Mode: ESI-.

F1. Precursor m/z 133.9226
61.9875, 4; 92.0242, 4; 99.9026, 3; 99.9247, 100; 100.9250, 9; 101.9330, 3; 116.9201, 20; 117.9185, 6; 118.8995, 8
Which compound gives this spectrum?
Reads as inorganic or metal-containing ion. (p = 0.80). Elutes at 6.4 min. Energy setting: 40.

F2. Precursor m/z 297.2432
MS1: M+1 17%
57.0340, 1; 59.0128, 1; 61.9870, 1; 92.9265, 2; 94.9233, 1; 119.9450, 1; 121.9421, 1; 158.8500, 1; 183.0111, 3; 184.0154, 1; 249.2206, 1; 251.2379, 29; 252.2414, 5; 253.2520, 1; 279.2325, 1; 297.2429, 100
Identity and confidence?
The ion is C18H33O3-. Elutes at 6.4 min. Energy setting: 40.

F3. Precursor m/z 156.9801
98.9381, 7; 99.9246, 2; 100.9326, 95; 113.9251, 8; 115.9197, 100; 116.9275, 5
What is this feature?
Reads as inorganic or metal-containing ion. (p = 0.80). Elutes at 6.4 min. Energy setting: 40.

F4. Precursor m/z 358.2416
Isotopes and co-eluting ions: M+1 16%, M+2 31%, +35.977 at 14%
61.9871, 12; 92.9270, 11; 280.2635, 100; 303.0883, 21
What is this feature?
Ion formula probably C19H36NO3S-. (p = 0.78). Elutes at 6.4 min. Energy setting: 40.
Peaks:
280.2635 C18H34NO- (CH2O2S lost)

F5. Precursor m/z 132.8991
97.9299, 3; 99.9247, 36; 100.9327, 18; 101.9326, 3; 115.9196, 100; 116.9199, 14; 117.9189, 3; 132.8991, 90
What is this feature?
Reads as inorganic or metal-containing ion. (p = 0.80) The spectrum may be mixed. Elutes at 6.4 min. Energy setting: 40.

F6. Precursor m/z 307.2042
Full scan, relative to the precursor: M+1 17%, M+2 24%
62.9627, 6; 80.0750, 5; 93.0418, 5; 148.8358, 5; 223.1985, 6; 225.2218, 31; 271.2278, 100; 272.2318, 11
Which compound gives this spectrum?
The ion is C16H32ClO3-. Another ion of the same compound would help confirm this. Elutes at 6.4 min. Energy setting: 40.

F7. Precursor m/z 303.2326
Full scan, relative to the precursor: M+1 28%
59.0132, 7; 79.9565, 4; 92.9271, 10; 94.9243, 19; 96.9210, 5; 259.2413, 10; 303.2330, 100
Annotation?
Precursor loses CO2 to 259.2413. Elutes at 6.4 min. Energy setting: 40.

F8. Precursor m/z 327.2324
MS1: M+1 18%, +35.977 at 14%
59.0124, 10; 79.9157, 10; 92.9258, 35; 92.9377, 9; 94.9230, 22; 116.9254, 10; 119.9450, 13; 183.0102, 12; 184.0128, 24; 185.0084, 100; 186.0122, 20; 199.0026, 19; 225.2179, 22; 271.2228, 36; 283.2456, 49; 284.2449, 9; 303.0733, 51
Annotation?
The ion is C22H31O2-. Elutes at 6.4 min. Energy setting: 40.

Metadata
Source: Homo sapiens
MS platform: Thermo Q Exactive HF-X Orbitrap
Preparation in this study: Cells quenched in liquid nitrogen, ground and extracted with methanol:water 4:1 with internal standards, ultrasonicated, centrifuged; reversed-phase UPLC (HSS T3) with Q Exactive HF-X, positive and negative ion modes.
Material: gastric cancer cells
Genotype: non-targeting control shRNA
Strain: SNU-668 Erastin-resistant
Method: negative ion mode
This injection: sample source: NC6
Title: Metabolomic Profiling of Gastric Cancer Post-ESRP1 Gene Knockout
